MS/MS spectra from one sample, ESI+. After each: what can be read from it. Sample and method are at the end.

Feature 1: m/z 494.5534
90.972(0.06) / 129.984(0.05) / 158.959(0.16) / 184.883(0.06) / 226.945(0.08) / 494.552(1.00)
Reads as inorganic or metal-containing ion. This scan alone may not settle the call. Estimated probability 0.57. Observed at 10.2 min.

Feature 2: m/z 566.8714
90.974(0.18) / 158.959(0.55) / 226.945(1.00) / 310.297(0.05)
Reads as inorganic or metal-containing ion. Estimated probability 0.80. Observed at 10.4 min.

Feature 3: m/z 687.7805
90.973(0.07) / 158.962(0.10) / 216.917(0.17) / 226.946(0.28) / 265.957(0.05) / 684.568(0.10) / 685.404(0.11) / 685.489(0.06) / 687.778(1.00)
Reads as inorganic or metal-containing ion. Estimated probability 0.80. Observed at 10.5 min.

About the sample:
Organism or sample type: Mus musculus
Acquired on: impact
Preparation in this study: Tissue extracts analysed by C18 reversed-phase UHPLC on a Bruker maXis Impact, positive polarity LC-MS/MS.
Material: uterus
Method: C18 RP-UHPLC positive maXis Impact
Treatment: Trichomonas colonization
Tags: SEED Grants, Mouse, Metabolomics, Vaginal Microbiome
